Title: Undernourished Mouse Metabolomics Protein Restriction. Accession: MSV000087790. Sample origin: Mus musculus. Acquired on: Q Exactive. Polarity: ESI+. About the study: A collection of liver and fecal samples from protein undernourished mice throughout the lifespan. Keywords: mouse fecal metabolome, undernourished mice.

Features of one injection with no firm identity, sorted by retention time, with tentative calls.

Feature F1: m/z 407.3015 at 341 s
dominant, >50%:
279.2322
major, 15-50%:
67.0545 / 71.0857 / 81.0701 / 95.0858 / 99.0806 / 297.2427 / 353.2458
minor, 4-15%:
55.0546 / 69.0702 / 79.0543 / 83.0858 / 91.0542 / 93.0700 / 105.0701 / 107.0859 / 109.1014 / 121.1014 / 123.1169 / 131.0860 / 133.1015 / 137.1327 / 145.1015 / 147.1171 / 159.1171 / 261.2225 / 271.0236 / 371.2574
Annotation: Assigned ions: 279.2322 C18H31O2+, 95.0858 C7H11+, 81.0701 C6H9+, 67.0545 C5H7+. Best ion formula, uncertain: C21H43O7+.

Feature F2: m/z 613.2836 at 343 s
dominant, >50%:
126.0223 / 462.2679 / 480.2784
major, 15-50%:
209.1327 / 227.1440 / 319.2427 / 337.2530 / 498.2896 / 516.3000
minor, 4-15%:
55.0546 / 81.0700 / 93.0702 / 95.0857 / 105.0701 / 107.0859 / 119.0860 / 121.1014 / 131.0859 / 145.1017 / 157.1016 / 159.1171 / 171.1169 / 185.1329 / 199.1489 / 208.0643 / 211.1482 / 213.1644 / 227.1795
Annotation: Main product ions: 516.3000 C26H46NO7S+, 126.0223 C2H8NO3S+. Composition C26H49N2O10S2+; not identified further.

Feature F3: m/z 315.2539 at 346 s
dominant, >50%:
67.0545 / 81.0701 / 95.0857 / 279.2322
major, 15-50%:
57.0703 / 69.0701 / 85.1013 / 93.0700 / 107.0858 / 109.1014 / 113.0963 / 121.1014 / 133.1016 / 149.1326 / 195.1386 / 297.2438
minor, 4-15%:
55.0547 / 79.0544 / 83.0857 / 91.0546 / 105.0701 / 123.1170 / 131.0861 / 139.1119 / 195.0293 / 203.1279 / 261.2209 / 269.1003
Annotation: Main product ions: 279.2322 C18H31O2+, 95.0857 C7H11+, 81.0701 C6H9+, 67.0545 C5H7+. Ion C18H35O4+, likely [M+H]+ of C18H34O4; structure open.

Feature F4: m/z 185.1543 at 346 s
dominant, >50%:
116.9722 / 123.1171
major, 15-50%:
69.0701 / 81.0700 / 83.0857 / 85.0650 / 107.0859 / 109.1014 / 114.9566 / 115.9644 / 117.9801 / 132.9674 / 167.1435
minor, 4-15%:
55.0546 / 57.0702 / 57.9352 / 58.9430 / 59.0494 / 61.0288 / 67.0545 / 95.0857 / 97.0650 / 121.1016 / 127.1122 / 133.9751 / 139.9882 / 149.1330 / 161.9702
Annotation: Fragments: 123.1171 C9H15+, 85.0650 C5H9O+, 69.0701 C5H9+. Ion C11H21O2+, likely [M+H]+ of C11H20O2; structure open.

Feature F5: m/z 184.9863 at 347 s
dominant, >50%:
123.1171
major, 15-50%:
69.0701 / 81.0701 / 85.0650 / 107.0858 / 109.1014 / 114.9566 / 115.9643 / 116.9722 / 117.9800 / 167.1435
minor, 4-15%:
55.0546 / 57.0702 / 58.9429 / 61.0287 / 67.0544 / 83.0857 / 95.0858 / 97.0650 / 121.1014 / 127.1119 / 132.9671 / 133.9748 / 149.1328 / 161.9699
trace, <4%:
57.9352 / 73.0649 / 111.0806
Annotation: Likely inorganic or metal-containing ion. A better scan would help confirm this.

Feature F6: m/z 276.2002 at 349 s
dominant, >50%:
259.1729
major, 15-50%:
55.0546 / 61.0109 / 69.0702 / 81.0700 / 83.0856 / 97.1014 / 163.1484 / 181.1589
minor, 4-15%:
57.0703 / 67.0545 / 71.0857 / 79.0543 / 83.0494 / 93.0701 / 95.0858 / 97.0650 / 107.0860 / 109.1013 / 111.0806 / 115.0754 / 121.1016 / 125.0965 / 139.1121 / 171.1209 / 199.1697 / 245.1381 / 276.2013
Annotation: Best ion formula, uncertain: C14H30NO2S+. A better scan would help confirm this.
Chance of each structure for C14H26O2S [M+NH4]+: CCCCCCCCCC1CC(=O)OCCS1 (in silico) (10%); other (90%)

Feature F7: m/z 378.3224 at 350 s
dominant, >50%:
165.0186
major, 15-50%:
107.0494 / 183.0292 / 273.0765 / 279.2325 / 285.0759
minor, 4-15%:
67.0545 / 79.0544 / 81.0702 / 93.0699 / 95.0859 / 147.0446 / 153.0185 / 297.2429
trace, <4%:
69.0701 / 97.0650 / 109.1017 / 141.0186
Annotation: Best ion formula, uncertain: C20H44NO5+. A better scan would help confirm this.

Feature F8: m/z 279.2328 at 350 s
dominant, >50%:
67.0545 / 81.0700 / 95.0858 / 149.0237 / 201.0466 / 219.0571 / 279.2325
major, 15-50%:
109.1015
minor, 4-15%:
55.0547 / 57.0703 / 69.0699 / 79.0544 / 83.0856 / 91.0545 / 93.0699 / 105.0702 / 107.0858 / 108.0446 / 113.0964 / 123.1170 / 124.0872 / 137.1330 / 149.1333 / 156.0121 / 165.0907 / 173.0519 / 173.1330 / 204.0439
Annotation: Main product ions: 109.1015 C8H13+, 95.0858 C7H11+, 81.0700 C6H9+, 67.0545 C5H7+. Composition C18H31O2+; not identified further.

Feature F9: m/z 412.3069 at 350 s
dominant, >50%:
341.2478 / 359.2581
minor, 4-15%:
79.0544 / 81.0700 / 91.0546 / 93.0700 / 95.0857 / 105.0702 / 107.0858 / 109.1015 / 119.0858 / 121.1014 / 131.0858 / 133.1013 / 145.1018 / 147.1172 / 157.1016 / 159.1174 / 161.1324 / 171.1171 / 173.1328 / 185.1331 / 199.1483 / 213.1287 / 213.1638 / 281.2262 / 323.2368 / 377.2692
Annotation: Peaks explained: 359.2581 C23H35O3+, 341.2478 C23H33O2+, 171.1171 C13H15+. Tentatively Norcholic acid, CC(CC(=O)O)C1CCC2C3C(O)CC4CC(O)CCC4(C)C3CC(O)C12C (C23H38O5, [M+NH4]+).
Chance of each structure for C23H38O5 [M+NH4]+: Norcholic acid, CC(CC(=O)O)C1CCC2C3C(O)CC4CC(O)CCC4(C)C3CC(O)C12C (52%); CC(CCC(=O)O)C1CCC2C1C(O)CC1C2C(O)CC2CC(O)CCC21C (8%); CC(CCC(=O)O)C1CCC2C3C(O)CC4CC(O)CCC4C3CC(O)C12C (5%); Noravicholic acid, CC(CC(=O)O)C1C(O)CC2C3C(O)CC4CC(O)CCC4(C)C3CCC21C (4%); CC(CCC(=O)O)C1C(O)CC2C1CCC1C2C(O)CC2CC(O)CCC21C (4%); other (27%)

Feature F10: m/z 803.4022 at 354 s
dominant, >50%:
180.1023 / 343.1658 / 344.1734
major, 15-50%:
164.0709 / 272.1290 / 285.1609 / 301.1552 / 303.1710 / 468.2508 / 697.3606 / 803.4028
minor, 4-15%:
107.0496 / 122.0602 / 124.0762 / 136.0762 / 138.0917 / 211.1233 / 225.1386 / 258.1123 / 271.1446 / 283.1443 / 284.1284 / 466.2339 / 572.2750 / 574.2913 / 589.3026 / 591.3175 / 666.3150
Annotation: Small ions: 138.0917 C8H12NO+, 136.0762 C8H10NO+, 124.0762 C7H10NO+, 122.0602 C7H8NO+.

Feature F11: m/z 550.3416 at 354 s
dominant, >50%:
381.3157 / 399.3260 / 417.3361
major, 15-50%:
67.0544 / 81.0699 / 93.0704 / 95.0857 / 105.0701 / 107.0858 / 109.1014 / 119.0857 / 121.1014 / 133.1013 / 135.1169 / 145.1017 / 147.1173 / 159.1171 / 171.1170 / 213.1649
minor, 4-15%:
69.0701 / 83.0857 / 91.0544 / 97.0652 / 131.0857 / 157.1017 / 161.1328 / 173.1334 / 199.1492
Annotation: Peaks explained: 109.1014 C8H13+, 81.0699 C6H9+. Composition C27H52NO8S+; not identified further. Class: Steroids and steroid derivatives.

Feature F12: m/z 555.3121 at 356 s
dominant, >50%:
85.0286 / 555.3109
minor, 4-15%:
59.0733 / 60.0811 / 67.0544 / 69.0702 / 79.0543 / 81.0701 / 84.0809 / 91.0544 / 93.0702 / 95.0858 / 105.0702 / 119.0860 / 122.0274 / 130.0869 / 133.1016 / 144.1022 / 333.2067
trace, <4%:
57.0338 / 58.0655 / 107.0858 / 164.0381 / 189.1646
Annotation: Candidate ion formulas, none certain: C28H47N2O7S+ (score 0.37, explains 100%). Small ions: 144.1022 C7H14NO2+, 119.0860 C9H11+, 91.0544 C7H7+, 85.0286 C4H5O2+, 60.0811 C3H10N+. Often a marker: 85.0286 (the acylcarnitine marker); isomers are possible.

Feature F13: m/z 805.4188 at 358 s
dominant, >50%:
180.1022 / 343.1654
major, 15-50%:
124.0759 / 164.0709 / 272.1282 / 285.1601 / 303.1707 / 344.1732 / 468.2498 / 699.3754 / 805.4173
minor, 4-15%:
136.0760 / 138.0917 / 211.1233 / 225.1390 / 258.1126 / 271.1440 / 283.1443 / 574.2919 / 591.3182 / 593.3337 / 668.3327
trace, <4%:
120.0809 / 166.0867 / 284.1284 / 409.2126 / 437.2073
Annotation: Small ions: 138.0917 C8H12NO+, 136.0760 C8H10NO+, 124.0759 C7H10NO+.

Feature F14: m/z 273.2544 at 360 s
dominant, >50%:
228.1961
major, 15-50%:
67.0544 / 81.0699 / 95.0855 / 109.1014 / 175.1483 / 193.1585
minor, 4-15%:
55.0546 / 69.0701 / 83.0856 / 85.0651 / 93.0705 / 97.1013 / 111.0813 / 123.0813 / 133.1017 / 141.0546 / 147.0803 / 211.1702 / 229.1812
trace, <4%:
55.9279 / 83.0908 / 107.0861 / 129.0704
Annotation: Best ion formula, uncertain: C15H33N2O2+. A better scan would help confirm this.

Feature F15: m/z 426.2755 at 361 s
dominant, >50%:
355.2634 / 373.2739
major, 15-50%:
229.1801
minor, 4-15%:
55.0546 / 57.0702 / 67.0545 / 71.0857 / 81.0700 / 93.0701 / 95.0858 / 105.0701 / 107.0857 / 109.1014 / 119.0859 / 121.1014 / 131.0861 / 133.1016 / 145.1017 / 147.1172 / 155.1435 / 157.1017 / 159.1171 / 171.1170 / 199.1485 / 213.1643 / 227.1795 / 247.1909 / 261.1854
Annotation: Candidate ion formulas, none certain: C25H36N3O3+ (score 0.12, explains 96%). Small ions: 133.1016 C10H13+, 107.0857 C8H11+, 105.0701 C8H9+, 95.0858 C7H11+, 81.0700 C6H9+.
